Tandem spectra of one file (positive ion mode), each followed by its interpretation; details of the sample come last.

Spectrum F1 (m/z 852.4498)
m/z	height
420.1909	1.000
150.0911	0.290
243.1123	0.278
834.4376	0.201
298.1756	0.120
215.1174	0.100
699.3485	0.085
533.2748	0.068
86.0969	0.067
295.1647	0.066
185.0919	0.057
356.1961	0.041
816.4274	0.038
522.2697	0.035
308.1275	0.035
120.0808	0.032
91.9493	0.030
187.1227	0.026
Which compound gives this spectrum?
Fragments with one fitting formula: 150.0911 C9H12NO+, 86.0969 C5H12N+. No confident formula. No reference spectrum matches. RT 459 s.

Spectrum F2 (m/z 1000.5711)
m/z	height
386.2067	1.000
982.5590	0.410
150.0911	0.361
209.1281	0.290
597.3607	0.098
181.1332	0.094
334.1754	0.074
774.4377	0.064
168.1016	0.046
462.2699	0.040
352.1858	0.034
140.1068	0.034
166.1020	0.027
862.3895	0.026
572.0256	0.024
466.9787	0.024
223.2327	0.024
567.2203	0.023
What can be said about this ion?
Precursor loses H2O to 982.5590. Fragments with one fitting formula: 150.0911 C9H12NO+. No confident formula. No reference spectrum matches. RT 460 s.

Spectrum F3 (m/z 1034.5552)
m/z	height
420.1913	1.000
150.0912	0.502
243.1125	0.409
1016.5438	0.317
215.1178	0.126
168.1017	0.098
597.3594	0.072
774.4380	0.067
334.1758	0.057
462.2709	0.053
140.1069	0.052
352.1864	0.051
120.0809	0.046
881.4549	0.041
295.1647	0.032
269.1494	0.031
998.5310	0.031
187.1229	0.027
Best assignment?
Precursor loses H2O to 1016.5438. Fragments with one fitting formula: 150.0912 C9H12NO+, 140.1069 C8H14NO+. No confident formula. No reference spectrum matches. RT 475 s.

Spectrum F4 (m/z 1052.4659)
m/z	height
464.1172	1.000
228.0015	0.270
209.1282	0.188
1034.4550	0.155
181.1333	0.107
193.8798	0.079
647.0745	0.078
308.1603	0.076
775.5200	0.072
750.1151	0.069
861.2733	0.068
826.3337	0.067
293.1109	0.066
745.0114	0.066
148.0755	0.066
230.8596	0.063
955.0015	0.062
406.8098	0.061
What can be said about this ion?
Precursor loses H2O to 1034.4550. Fragments with one fitting formula: 148.0755 C9H10NO+. No confident formula. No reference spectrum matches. RT 484 s.

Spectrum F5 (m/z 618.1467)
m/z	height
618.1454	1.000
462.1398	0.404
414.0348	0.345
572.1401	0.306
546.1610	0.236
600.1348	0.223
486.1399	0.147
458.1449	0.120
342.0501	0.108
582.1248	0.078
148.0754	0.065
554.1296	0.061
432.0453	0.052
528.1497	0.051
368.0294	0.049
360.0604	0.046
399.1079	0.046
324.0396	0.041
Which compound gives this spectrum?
Precursor loses 2 H2O to 582.1248. Tentative formulas, best first: C20H34N3O15P2+ 0.80. If right, neutral C20H33N3O15P2, [M+H]+. Under C20H34N3O15P2+: peaks explained: 600.1348 C20H32N3O14P2+, 582.1248 C20H30N3O13P2+, 572.1401 C19H32N3O13P2+, 554.1296 C19H30N3O12P2+, 546.1610 C18H34N3O12P2+, 528.1497 C18H32N3O11P2+, 486.1399 C16H30N3O10P2+, 462.1398 C14H30N3O10P2+, 458.1449 C15H30N3O9P2+, 432.0453 C12H20NO12P2+, 414.0348 C12H18NO11P2+, 399.1079 C13H25N2O8P2+, 368.0294 C11H16NO9P2+, 342.0501 C10H18NO8P2+, 324.0396 C10H16NO7P2+, 148.0754 C9H10NO+. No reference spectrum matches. RT 485 s.

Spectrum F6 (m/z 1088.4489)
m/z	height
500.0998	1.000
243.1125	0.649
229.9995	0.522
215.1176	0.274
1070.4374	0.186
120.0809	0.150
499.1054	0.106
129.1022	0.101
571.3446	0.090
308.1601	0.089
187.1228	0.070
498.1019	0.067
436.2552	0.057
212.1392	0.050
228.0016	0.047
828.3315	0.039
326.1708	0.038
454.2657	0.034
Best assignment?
Precursor loses H2O to 1070.4374. Fragments with one fitting formula: 129.1022 C6H13N2O+, 120.0809 C8H10N+. Often a marker: 120.0809 (phenylalanine immonium); isomers are possible. No confident formula. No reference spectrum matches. RT 488 s.

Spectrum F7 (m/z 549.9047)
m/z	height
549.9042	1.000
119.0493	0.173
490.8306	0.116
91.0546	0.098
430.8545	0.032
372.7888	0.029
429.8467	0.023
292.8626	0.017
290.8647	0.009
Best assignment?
Precursor loses C3H9N to 490.8306. Fragments with one fitting formula: 91.0546 C7H7+. Often a marker: 91.0546 (benzyl or tropylium); isomers are possible. No confident formula. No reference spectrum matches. RT 491 s.

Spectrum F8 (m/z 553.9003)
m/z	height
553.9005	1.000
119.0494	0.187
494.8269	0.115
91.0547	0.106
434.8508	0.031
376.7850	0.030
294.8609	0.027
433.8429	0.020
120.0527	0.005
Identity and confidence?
Precursor loses C3H9N to 494.8269. Fragments with one fitting formula: 91.0547 C7H7+. Often a marker: 91.0547 (benzyl or tropylium); isomers are possible. No confident formula. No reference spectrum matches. RT 492 s.

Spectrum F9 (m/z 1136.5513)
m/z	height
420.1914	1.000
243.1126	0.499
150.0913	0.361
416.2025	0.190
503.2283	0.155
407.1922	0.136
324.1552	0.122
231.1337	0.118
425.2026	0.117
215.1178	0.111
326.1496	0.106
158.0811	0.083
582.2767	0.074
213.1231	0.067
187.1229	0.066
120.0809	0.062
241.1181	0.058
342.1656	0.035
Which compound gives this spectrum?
Fragments with one fitting formula: 158.0811 C7H12NO3+, 150.0913 C9H12NO+, 120.0809 C8H10N+. No confident formula. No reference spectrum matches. RT 525 s.

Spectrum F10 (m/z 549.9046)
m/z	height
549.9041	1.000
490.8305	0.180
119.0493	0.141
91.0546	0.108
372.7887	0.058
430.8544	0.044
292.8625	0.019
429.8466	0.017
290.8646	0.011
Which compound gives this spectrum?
Precursor loses C3H9N to 490.8305. Fragments with one fitting formula: 91.0546 C7H7+. Often a marker: 91.0546 (benzyl or tropylium); isomers are possible. No confident formula. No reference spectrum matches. RT 530 s.

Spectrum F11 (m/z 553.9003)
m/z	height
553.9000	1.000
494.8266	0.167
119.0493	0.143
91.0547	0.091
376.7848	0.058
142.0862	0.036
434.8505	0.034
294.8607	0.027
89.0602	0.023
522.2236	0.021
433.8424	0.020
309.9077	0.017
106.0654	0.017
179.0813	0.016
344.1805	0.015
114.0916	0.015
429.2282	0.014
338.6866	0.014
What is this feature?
Precursor loses C3H9N to 494.8266. Fragments with one fitting formula: 142.0862 C7H12NO2+, 114.0916 C6H12NO+, 106.0654 C7H8N+, 91.0547 C7H7+, 89.0602 C4H9O2+. Often a marker: 91.0547 (benzyl or tropylium); isomers are possible. No confident formula. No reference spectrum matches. RT 538 s.

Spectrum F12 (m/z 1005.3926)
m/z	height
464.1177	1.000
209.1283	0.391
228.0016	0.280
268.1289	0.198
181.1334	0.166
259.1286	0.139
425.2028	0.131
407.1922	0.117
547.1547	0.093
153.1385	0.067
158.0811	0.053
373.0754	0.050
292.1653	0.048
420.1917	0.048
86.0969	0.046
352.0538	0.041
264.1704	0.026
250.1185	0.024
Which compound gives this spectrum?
Fragments with one fitting formula: 158.0811 C7H12NO3+, 153.1385 C9H17N2+. No confident formula. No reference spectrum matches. RT 546 s.

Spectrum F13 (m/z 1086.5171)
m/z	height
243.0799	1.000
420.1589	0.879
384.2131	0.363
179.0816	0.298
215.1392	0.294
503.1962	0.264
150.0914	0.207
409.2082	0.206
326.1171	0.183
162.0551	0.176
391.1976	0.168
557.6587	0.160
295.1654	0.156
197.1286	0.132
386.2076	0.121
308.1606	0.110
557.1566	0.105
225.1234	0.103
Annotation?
Fragments with one fitting formula: 150.0914 C9H12NO+. No confident formula. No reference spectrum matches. RT 557 s.

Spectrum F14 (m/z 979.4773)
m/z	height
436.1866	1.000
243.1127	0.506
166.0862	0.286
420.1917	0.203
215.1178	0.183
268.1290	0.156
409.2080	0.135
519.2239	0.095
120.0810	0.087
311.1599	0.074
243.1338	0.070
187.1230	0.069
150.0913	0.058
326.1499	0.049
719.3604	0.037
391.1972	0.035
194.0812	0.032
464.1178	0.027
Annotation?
Fragments with one fitting formula: 150.0913 C9H12NO+, 120.0810 C8H10N+. No confident formula. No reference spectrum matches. RT 562 s.

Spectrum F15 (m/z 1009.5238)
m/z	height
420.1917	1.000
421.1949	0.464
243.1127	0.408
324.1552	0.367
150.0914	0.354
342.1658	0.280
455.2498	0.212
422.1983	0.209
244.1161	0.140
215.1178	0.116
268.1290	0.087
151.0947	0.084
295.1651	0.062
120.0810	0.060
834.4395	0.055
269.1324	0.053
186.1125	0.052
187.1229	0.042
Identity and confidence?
Fragments with one fitting formula: 150.0914 C9H12NO+, 120.0810 C8H10N+. No confident formula. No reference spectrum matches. RT 575 s.

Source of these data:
Source: Cyanobacteria
Acquired on: Q Exactive
Preparation in this study: Crude extract, SPE fractions and purified compound analysed by UHR-MS/MS on a Q Exactive at 140k resolution.
Extract: crude extract
Method: Q Exactive, 140k resolution
Project: MS/MS screening of Rivulariapeptolide Extracts
Accession: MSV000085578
